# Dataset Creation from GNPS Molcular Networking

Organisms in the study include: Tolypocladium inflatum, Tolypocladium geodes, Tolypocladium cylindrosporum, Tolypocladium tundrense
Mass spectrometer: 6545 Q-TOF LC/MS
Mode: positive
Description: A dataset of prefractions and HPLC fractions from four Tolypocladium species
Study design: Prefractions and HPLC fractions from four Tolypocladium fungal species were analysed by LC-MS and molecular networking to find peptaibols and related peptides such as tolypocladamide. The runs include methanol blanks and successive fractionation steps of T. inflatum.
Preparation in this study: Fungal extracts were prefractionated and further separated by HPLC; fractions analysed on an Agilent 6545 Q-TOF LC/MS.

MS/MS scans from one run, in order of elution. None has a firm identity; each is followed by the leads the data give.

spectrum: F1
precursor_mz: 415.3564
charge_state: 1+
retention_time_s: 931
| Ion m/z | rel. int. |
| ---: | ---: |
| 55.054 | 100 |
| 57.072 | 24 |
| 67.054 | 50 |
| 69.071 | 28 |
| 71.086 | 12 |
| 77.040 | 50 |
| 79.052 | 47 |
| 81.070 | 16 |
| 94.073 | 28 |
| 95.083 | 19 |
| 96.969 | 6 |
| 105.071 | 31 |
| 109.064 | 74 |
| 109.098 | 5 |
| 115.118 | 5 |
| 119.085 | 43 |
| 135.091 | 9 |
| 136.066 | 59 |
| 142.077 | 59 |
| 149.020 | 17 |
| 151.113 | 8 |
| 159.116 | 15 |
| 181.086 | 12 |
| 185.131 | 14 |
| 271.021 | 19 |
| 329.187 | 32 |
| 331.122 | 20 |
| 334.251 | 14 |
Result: Ion formula probably C28H47O2+.
Annotated peaks: 55.054 = C4H7+ | 67.054 = C5H7+ | 69.071 = C5H9+ | 71.086 = C5H11+ | 81.070 = C6H9+ | 109.064 = C7H9O+ | 119.085 = C9H11+ | 142.077 = C11H10+• | 159.116 = C12H15+
Possible structures for C28H46O2 [M+H]+ (probability): 4alpha-formyl-5alpha-cholest-8-en-3beta-ol, CC(C)CCCC(C)C1CCC2C3=C(CCC21C)C1(C)CCC(O)C(C=O)C1CC3, p=13% | 4alpha-formyl-5alpha-cholest-7-en-3beta-ol, CC(C)CCCC(C)C1CCC2C3=CCC4C(C=O)C(O)CCC4(C)C3CCC21C, p=11% | CC(C)CCCC(C)C1CCC2C3CCC4=CC(C=O)CCC4(CO)C3CCC12C, p=4% | something else, p=72%

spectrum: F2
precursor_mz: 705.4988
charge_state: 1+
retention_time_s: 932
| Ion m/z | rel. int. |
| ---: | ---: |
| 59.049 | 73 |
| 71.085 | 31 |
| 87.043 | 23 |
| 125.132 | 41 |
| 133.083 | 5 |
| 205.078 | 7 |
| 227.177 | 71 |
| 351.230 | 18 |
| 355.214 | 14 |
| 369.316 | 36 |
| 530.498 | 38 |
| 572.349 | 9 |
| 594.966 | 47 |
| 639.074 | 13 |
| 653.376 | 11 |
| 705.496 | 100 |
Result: By mass alone: 125.132 C9H17+, 87.043 C4H7O2+, 71.085 C5H11+, 59.049 C3H7O+.

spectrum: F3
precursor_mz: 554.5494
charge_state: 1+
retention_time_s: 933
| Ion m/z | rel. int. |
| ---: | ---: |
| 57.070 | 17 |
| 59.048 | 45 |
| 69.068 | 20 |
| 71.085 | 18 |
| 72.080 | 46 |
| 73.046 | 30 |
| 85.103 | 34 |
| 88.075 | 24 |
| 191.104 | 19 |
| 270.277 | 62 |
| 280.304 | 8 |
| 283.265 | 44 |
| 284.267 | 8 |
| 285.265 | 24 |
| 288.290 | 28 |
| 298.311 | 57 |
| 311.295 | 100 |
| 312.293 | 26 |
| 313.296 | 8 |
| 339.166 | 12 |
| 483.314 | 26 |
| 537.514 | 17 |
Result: Ion formula probably C35H72NO3+.
Annotated peaks: 57.070 = C4H9+ | 59.048 = C3H7O+ | 71.085 = C5H11+ | 88.075 = C4H10NO+ | 270.277 = C17H36NO+ | 283.265 = C18H35O2+ | 288.290 = C17H38NO2+ | 298.311 = C19H40NO+ | 311.295 = C20H39O2+

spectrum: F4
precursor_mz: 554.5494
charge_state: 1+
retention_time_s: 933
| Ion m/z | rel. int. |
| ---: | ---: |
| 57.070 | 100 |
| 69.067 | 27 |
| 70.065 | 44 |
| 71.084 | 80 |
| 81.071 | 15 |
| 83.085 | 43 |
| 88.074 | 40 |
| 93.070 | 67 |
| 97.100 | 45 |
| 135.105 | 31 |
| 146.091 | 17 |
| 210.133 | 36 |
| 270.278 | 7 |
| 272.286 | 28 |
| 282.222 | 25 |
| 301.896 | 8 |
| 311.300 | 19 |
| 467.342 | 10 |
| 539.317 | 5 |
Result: Ion formula probably C35H72NO3+.
Annotated peaks: 57.070 = C4H9+ | 70.065 = C4H8N+ | 81.071 = C6H9+ | 83.085 = C6H11+ | 93.070 = C7H9+ | 97.100 = C7H13+ | 135.105 = C9H13N+• | 270.278 = C17H36NO+

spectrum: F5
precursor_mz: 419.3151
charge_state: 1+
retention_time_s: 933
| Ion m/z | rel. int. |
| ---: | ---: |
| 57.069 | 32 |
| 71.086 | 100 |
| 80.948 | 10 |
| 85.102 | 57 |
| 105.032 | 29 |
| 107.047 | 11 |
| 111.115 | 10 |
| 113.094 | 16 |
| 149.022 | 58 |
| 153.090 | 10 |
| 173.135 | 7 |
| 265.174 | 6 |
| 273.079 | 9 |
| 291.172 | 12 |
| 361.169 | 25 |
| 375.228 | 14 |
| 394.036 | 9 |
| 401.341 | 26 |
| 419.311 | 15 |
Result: Ion C26H43O4+, likely [M+H]+ of C26H42O4; structure open.

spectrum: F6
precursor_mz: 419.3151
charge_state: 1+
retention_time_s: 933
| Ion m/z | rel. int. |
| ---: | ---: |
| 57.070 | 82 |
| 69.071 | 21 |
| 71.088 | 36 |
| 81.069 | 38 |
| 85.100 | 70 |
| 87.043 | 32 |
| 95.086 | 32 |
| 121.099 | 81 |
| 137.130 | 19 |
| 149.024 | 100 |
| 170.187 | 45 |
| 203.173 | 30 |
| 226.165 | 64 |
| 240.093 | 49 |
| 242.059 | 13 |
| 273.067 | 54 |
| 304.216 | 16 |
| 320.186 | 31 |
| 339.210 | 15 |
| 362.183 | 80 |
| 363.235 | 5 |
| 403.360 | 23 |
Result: Ion C26H43O4+, likely [M+H]+ of C26H42O4; structure open. Some main peaks are unassigned, so the spectrum may be mixed.

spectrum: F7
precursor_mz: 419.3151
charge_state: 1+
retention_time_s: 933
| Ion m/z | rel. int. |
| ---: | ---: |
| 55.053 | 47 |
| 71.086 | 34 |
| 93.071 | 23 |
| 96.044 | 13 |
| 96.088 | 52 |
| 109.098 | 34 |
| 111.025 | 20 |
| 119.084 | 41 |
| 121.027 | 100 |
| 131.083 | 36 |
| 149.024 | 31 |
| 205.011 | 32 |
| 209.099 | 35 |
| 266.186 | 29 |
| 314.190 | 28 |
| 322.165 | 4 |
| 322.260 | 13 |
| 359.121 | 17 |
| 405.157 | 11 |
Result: Ion C26H43O4+, likely [M+H]+ of C26H42O4; structure open.

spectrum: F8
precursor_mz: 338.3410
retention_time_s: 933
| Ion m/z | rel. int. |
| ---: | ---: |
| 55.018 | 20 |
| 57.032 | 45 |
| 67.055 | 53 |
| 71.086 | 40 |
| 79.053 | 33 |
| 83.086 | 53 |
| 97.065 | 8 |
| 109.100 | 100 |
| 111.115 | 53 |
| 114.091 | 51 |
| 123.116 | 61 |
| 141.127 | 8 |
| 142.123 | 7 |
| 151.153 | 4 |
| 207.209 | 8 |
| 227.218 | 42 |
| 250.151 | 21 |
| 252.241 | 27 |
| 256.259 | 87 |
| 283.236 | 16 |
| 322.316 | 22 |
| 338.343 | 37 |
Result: Ion formula C22H44NO+; adduct and structure open. A better scan would help confirm this.

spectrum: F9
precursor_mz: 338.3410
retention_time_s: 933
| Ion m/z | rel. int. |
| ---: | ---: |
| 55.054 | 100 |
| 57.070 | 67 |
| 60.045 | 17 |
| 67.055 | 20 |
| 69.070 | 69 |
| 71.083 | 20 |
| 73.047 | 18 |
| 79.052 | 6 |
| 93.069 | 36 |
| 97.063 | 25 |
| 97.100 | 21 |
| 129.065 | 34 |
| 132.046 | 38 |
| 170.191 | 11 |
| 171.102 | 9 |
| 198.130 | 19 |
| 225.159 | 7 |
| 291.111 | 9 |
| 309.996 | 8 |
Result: Ion C22H44NO+, likely [M+H]+ of C22H43NO; structure open.
Annotated peaks: 55.054 = C4H7+ | 57.070 = C4H9+ | 60.045 = C2H6NO+ | 67.055 = C5H7+ | 69.070 = C5H9+ | 93.069 = C7H9+ | 170.191 = C11H24N+

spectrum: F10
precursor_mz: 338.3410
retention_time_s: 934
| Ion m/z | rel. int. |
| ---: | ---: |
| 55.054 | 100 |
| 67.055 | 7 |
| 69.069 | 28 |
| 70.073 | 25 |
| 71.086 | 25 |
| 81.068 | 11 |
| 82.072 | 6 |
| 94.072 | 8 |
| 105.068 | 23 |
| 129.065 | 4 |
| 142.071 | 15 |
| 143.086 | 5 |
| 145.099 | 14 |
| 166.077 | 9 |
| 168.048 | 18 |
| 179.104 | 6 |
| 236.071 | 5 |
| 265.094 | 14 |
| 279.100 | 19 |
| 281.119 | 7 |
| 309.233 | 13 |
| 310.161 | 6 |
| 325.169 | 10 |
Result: Ion formula probably C22H44NO+.
Annotated peaks: 55.054 = C4H7+ | 67.055 = C5H7+ | 69.069 = C5H9+ | 71.086 = C5H11+

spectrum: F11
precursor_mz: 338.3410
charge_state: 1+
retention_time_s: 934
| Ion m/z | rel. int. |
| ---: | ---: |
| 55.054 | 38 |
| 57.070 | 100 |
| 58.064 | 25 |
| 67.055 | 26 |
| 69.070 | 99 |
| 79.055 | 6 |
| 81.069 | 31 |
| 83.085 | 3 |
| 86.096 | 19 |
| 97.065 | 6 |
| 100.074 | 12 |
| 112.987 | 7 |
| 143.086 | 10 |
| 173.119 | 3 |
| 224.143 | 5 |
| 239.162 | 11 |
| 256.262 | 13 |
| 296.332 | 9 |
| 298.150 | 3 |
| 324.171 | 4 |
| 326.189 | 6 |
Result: Ion formula probably C22H44NO+.
Annotated peaks: 55.054 = C4H7+ | 57.070 = C4H9+ | 58.064 = C3H8N+ | 67.055 = C5H7+ | 69.070 = C5H9+ | 79.055 = C6H7+ | 86.096 = C5H12N+ | 97.065 = C6H9O+ | 256.262 = C16H34NO+ | 296.332 = C20H42N+

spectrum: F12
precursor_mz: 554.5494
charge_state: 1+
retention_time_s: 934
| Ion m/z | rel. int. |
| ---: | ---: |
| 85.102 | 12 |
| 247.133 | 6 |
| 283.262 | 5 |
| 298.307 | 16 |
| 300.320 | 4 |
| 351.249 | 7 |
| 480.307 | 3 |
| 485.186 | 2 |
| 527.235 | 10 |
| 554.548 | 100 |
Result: Ion formula probably C35H72NO3+. A better scan would help confirm this.

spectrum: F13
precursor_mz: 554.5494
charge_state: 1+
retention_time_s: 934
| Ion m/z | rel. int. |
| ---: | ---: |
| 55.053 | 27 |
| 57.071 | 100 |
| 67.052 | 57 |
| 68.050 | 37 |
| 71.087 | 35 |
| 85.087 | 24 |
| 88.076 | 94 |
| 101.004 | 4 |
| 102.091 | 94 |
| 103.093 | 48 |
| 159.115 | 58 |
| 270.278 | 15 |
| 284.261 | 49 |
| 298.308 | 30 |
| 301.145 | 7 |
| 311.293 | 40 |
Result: Ion formula probably C35H72NO3+.
Annotated peaks: 57.071 = C4H9+ | 68.050 = C4H6N+ | 88.076 = C4H10NO+ | 102.091 = C5H12NO+ | 270.278 = C17H36NO+ | 298.308 = C19H40NO+ | 311.293 = C20H39O2+

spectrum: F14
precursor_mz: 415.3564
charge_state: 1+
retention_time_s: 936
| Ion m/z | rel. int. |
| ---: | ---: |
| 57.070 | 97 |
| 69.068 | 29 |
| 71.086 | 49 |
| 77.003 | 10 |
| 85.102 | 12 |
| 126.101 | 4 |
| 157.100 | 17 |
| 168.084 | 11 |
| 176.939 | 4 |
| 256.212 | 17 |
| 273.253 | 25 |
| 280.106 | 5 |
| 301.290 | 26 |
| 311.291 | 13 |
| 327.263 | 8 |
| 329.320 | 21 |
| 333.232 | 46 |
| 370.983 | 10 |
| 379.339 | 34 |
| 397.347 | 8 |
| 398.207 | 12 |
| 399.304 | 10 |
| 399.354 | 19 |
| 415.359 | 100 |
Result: Ion formula probably C28H47O2+.

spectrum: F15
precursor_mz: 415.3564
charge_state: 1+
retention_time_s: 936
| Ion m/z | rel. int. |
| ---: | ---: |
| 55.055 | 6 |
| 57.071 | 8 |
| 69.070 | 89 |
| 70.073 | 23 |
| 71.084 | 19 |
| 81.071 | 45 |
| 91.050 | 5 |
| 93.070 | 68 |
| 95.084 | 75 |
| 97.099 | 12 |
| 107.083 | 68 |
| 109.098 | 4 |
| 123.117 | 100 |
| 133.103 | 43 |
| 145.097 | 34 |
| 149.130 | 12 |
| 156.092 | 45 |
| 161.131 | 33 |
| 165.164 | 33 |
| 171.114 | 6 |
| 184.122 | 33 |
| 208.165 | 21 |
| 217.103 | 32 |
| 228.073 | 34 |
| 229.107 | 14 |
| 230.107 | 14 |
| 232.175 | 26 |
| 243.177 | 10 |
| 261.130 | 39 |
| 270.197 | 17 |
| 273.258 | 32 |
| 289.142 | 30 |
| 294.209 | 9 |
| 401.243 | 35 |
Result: Ion formula probably C28H47O2+. Some main peaks are unassigned, so the spectrum may be mixed.

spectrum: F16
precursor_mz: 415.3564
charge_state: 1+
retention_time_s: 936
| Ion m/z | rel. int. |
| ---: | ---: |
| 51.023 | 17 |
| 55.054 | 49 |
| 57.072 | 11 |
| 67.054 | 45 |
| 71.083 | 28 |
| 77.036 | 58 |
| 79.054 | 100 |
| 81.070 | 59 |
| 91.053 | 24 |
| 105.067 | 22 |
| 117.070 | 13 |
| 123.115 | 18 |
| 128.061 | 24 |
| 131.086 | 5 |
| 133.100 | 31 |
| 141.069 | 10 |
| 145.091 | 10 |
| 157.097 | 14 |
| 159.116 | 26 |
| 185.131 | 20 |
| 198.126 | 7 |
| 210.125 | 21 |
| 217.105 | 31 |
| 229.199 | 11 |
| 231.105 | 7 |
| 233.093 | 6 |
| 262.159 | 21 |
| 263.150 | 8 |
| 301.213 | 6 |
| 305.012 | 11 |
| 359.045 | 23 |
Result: Ion formula probably C28H47O2+.
Annotated peaks: 51.023 = C4H3+ | 55.054 = C4H7+ | 67.054 = C5H7+ | 79.054 = C6H7+ | 81.070 = C6H9+ | 91.053 = C7H7+ | 117.070 = C9H9+ | 131.086 = C10H11+ | 141.069 = C11H9+ | 159.116 = C12H15+ | 185.131 = C14H17+
Possible structures for C28H46O2 [M+H]+ (probability): 4alpha-formyl-5alpha-cholest-7-en-3beta-ol, CC(C)CCCC(C)C1CCC2C3=CCC4C(C=O)C(O)CCC4(C)C3CCC21C, p=10% | something else, p=90%
